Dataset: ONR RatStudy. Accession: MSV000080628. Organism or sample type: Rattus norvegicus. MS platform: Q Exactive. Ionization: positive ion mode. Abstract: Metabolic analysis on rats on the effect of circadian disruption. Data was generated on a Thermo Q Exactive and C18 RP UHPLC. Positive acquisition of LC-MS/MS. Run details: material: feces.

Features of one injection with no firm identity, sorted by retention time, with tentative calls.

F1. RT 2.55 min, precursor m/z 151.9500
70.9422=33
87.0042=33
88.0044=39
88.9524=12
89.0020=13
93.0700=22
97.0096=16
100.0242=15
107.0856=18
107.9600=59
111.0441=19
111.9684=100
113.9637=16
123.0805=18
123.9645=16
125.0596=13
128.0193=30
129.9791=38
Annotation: Losses from the precursor: CO2 to 107.9600. No confident formula. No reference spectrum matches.

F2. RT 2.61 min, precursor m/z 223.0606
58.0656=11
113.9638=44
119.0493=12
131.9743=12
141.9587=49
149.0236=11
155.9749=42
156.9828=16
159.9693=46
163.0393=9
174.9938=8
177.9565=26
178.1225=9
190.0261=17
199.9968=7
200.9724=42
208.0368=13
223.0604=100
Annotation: Composition C11H11O5+; not identified further. This scan alone may not settle the call. Much of the strong signal is not assigned to this ion.

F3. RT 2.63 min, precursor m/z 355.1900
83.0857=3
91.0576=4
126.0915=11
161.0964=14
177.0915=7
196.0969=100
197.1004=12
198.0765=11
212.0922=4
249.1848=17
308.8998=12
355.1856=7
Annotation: Ion formula probably C20H28NaO4+. This ion alone may not settle the call. Much of the strong signal is not assigned to this ion.

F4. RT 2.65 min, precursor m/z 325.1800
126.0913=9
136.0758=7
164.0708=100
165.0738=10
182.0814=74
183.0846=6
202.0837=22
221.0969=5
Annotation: Ion formula probably C19H26NaO3+. This ion alone may not settle the call. Much of the strong signal is not assigned to this ion.

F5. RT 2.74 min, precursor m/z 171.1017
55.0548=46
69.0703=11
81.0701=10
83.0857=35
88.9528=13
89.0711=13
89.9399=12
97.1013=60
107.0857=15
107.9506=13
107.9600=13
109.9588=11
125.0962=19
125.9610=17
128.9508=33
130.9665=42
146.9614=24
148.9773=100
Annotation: Composition C9H15O3+; not identified further. This ion alone may not settle the call. Much of the strong signal is not assigned to this ion.

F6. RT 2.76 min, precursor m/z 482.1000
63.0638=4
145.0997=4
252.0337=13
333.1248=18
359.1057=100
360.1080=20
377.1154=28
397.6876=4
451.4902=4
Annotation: Ranked ion formulas (unconfirmed): C21H21N3NaO7S+ 0.09. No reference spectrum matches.

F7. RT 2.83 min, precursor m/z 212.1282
67.0547=25 C5H7+ (C6H11NO3 lost)
81.0701=53 C6H9+ (C5H9NO3 lost)
83.0858=51 C6H11+ (C5H7NO3 lost)
91.0544=26 C7H7+ (C4H11NO3 lost)
95.0857=25 C7H11+ (C4H7NO3 lost)
105.0700=27 C8H9+ (C3H9NO3 lost)
107.0856=29 C8H11+ (C3H7NO3 lost)
109.0650=24 C7H9O+ (C4H9NO2 lost)
119.0856=32 C9H11+ (C2H7NO3 lost)
121.1014=26 C9H13+ (C2H5NO3 lost)
123.1169=28 C9H15+ (C2H3NO3 lost)
126.0914=60 C7H12NO+ (C4H6O2 lost)
147.1169=100
157.1014=28
165.1275=31
175.1118=27
194.1173=28 C11H16NO2+ (H2O lost)
212.1284=43 C11H18NO3+ precursor
Annotation: Composition C11H18NO3+; not identified further. Confidence 0.98.

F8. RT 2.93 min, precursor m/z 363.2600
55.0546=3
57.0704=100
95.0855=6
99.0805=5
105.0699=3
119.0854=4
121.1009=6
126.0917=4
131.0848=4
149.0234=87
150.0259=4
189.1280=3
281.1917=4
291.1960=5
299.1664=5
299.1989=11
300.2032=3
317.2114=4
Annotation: Fragments with one fitting formula: 121.1009 C9H13+, 95.0855 C7H11+, 57.0704 C4H9+. No confident formula. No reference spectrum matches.

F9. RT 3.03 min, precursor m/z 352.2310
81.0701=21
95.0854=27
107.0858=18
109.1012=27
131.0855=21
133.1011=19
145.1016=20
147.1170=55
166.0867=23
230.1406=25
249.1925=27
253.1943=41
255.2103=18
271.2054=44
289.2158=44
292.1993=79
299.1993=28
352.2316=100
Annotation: Fragments with one fitting formula: 147.1170 C11H15+, 145.1016 C11H13+, 133.1011 C10H13+, 131.0855 C10H11+, 109.1012 C8H13+, 107.0858 C8H11+, 95.0854 C7H11+, 81.0701 C6H9+. No confident formula. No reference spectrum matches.

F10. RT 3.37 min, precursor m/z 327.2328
81.0702=11 C6H9+
93.0701=11 C7H9+
95.0857=12 C7H11+
98.9843=82
105.0704=9 C8H9+
107.0859=13 C8H11+
131.0856=11 C10H11+ (C12H20O2 lost)
145.1013=12 C11H13+ (C11H18O2 lost)
147.1165=10 C11H15+ (C11H16O2 lost)
159.1167=28 C12H15+ (C10H16O2 lost)
161.1330=10 C12H17+ (C10H14O2 lost)
171.1165=11 C13H15+ (C9H16O2 lost)
173.1333=13 C13H17+ (C9H14O2 lost)
174.9920=14
185.1329=12 C14H17+ (C8H14O2 lost)
253.1954=61 C19H25+ (C3H6O2 lost)
281.2266=8 C21H29+ (CH2O2 lost)
327.2317=100 C22H31O2+ precursor
Annotation: Composition C22H31O2+; not identified further. Confidence 1.00.

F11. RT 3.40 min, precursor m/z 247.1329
99.0441=24 C5H7O2+ (C10H12O lost)
101.0598=6 C5H9O2+ (C10H10O lost)
119.0857=8 C9H11+ (C6H8O3 lost)
124.0870=100
133.0652=7 C9H9O+ (C6H10O2 lost)
145.0647=5 C10H9O+ (C5H10O2 lost)
148.0871=5
149.0601=7 C9H9O2+ (C6H10O lost)
159.1170=11 C12H15+ (C3H4O3 lost)
169.1013=5 C13H13+ (C2H6O3 lost)
183.1168=5 C14H15+ (CH2O2 + H2O lost)
185.0967=11 C13H13O+ (C2H6O2 lost)
187.1117=27 C13H15O+ (C2H4O2 lost)
201.1276=19 C14H17O+ (CH2O2 lost)
211.1122=9 C15H15O+ (2 H2O lost)
229.1225=47 C15H17O2+ (H2O lost)
230.1251=8
247.1329=36 C15H19O3+ precursor
Annotation: Composition C15H19O3+; not identified further. Confidence 1.00.

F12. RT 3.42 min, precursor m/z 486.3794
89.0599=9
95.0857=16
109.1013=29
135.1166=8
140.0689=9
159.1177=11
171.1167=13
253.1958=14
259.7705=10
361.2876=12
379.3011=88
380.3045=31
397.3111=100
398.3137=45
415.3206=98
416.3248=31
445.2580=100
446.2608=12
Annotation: C27H52NO6+; most likely C27H48O6 as [M+NH4]+. No structure assigned.

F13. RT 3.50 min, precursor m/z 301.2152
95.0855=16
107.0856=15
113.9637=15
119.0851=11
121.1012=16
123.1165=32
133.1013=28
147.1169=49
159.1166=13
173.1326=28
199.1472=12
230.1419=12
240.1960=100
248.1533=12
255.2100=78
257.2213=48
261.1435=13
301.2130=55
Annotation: Losses from the precursor: CH2O2 to 255.2100. Fragments with one fitting formula: 173.1326 C13H17+, 159.1166 C12H15+, 147.1169 C11H15+, 133.1013 C10H13+, 123.1165 C9H15+, 121.1012 C9H13+, 119.0851 C9H11+, 107.0856 C8H11+, 95.0855 C7H11+. No confident formula. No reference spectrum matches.

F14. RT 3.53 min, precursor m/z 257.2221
57.0704=5 C4H9+
69.0704=4 C5H9+ (C9H20N2O2 lost)
81.0700=10 C6H9+ (C8H20N2O2 lost)
84.9598=10
95.0855=11 C7H11+ (C7H18N2O2 lost)
97.1013=4
113.9642=3
121.1012=4 C9H13+ (C5H16N2O2 lost)
135.1173=5 C10H15+ (C4H14N2O2 lost)
140.0682=15
158.9282=4
177.1637=5 C13H21+ (CH8N2O2 lost)
194.1907=17 C13H24N+ (CH5NO2 lost)
232.9283=13
240.1958=100 C14H26NO2+ (NH3 lost)
241.1999=14
251.9246=3
257.2222=5 C14H29N2O2+ precursor
Annotation: C14H29N2O2+; most likely C14H28N2O2 as [M+H]+. No structure assigned. Class: Fatty Acyls. Confidence 0.75.
Chance of each structure: tetradecanediamide, NC(=O)CCCCCCCCCCCCC(N)=O as [M+H]+ (0.44); 13-cyanotridecanoic acid, N#CCCCCCCCCCCCCC(=O)O as [M+NH4]+ (0.07); none of these (0.49)

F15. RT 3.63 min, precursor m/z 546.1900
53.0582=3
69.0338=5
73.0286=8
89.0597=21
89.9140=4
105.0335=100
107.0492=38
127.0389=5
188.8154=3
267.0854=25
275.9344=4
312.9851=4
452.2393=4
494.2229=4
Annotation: Fragments with one fitting formula: 89.0597 C4H9O2+, 73.0286 C3H5O2+. Possible markers: 89.0597 (polyethylene glycol unit). No confident formula. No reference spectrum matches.

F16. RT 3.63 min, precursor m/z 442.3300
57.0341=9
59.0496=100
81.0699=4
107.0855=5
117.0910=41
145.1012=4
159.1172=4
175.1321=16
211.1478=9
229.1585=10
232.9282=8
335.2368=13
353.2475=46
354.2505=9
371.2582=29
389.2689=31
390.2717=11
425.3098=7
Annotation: Fragments with one fitting formula: 59.0496 C3H7O+, 57.0341 C3H5O+. Ranked ion formulas (unconfirmed): C28H44NO3+ 0.29; C21H49NO6P+ 0.22. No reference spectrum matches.

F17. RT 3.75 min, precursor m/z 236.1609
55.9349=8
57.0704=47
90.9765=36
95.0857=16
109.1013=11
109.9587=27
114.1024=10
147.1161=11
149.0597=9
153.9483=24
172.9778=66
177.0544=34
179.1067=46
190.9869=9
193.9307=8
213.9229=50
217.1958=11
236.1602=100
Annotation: Fragments with one fitting formula: 109.1013 C8H13+, 95.0857 C7H11+, 57.0704 C4H9+. No confident formula. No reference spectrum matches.

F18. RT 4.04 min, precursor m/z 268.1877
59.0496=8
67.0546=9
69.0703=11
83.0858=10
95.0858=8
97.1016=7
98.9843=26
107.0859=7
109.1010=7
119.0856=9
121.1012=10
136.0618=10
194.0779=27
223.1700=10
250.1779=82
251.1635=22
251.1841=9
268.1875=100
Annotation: Losses from the precursor: H2O to 250.1779. Fragments with one fitting formula: 97.1016 C7H13+, 83.0858 C6H11+, 69.0703 C5H9+, 67.0546 C5H7+, 59.0496 C3H7O+. No confident formula. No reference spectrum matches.

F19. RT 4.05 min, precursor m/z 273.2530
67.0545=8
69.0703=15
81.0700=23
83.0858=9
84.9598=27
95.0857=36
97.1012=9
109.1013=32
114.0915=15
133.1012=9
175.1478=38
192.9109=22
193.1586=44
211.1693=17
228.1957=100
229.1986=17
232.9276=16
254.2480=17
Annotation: Losses from the precursor: C2H7N to 228.1957. Fragments with one fitting formula: 97.1012 C7H13+, 83.0858 C6H11+, 69.0703 C5H9+, 67.0545 C5H7+. No confident formula. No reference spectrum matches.

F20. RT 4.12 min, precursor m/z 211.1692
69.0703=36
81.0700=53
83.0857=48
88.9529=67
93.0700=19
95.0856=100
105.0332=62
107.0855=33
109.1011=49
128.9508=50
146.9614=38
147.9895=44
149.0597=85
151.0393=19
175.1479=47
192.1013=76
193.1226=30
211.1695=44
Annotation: Composition C13H23O2+; not identified further.

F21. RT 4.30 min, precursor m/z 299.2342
67.0547=23 C5H7+
81.0701=59 C6H9+
83.0859=11 C6H11+
95.0857=41 C7H11+
107.0859=19 C8H11+ (C13H20O lost)
109.1012=30 C8H13+ (C13H18O lost)
121.1011=33 C9H13+ (C12H18O lost)
133.1010=21 C10H13+ (C11H18O lost)
135.1169=29 C10H15+ (C11H16O lost)
147.1169=12 C11H15+ (C10H16O lost)
149.1325=33 C11H17+ (C10H14O lost)
161.1328=23 C12H17+ (C9H14O lost)
207.1216=21
216.1275=55
225.1328=100
237.1420=51
281.2262=12 C21H29+ (H2O lost)
299.2357=48 C21H31O+ precursor
Annotation: Ion formula probably C21H31O+. Confidence 0.73.

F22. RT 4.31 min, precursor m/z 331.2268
81.0701=10 C6H9+
90.9763=7
95.0854=8 C7H11+
98.9842=24
105.0695=7 C8H9+
107.0859=11 C8H11+
109.1012=11 C8H13+
121.0641=8 C8H9O+
121.1013=9 C9H13+
123.1163=7 C9H15+
135.1168=6 C10H15+ (C11H16O3 lost)
149.0601=56 C9H9O2+ (C12H22O lost)
163.1117=54 C11H15O+ (C10H16O2 lost)
207.1236=19
267.1740=21 C19H23O+ (C2H8O2 lost)
308.8999=22
313.2158=8 C21H29O2+ (H2O lost)
331.2268=100 C21H31O3+ precursor
Annotation: C21H31O3+; most likely C21H30O3 as [M+H]+. No structure assigned. Confidence 0.82.
Chance of each structure for C21H30O3 [M+H]+: Jasmolin I, CCC=CCC1=C(C)C(OC(=O)C2C(C=C(C)C)C2(C)C)CC1=O (0.07); CCOC(=O)C1=C2C(=O)C3(C)CC(C)=CC3CC(C)C2CCC1C (0.04); none of these (0.89)

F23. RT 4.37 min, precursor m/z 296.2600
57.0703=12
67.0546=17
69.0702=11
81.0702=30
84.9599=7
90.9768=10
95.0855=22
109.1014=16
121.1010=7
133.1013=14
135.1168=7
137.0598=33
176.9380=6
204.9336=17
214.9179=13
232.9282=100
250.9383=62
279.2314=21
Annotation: Fragments with one fitting formula: 135.1168 C10H15+, 121.1010 C9H13+, 109.1014 C8H13+, 95.0855 C7H11+, 81.0702 C6H9+, 69.0702 C5H9+, 67.0546 C5H7+, 57.0703 C4H9+. No confident formula. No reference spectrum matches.

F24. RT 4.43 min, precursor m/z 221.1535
58.0656=19
81.0701=17 C6H9+ (C8H12O2 lost)
93.0699=19 C7H9+ (C7H12O2 lost)
95.0856=11 C7H11+ (C7H10O2 lost)
105.0699=13 C8H9+ (C6H12O2 lost)
107.0855=47 C8H11+ (C6H10O2 lost)
119.0493=16 C8H7O+ (C6H14O lost)
119.0856=15 C9H11+ (C5H10O2 lost)
159.1170=20 C12H15+ (C2H6O2 lost)
161.1325=100 C12H17+ (C2H4O2 lost)
162.1359=14
163.0389=16
165.0913=12 C10H13O2+ (C4H8 lost)
175.1482=12 C13H19+ (CH2O2 lost)
178.1227=25
185.1324=25 C14H17+ (2 H2O lost)
203.1431=36 C14H19O+ (H2O lost)
221.1538=73 C14H21O2+ precursor
Annotation: C14H21O2+; most likely C14H20O2 as [M+H]+. No structure assigned. Confidence 0.84.

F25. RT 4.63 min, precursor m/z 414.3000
95.0856=9 C7H11+
107.0853=10 C8H11+
109.1011=9 C8H13+
119.0855=36 C9H11+
133.1012=11 C10H13+
145.1012=11 C11H13+
147.1169=11 C11H15+
159.1169=25 C12H15+
161.1326=10 C12H17+
173.1334=9 C13H17+
213.1633=9 C16H21+
267.1227=16
319.2432=11 C24H31+ (C2H9NO3 lost)
337.2521=46 C24H33O+ (C2H7NO2 lost)
338.2559=12
355.2634=100 C24H35O2+ (C2H5NO lost)
356.2666=31
373.2744=18 C24H37O3+ (C2H3N lost)
Annotation: [M+H-2H2O]+ of C26H43NO5; a weak lead is Glycoursodeoxycholic acid, CC(CCC(=O)NCC(=O)O)C1CCC2C3C(O)CC4CC(O)CCC4(C)C3CCC12C or something close to it. Class: Steroids and steroid derivatives. This scan alone may not settle the call. Confidence 0.63.
Chance of each structure: Glycoursodeoxycholic acid, CC(CCC(=O)NCC(=O)O)C1CCC2C3C(O)CC4CC(O)CCC4(C)C3CCC12C as [M+H-2H2O]+ (0.18); Glycohyodeoxycholic acid, CC(CCC(=O)NCC(=O)O)C1CCC2C3CC(O)C4CC(O)CCC4(C)C3CCC12C as [M+H-2H2O]+ (0.08); CC(CCC(=O)O)C1CCC2C3C(O)CC4CC(OC(=O)CN)CCC4(C)C3CCC12C as [M+H-2H2O]+ (0.06); CC(CCC(=O)NCC(=O)O)C1CCC2C3CC=C4CC(O)CCC4(C)C3CCC12C as [M+H-H2O]+ (0.04); none of these (0.64)
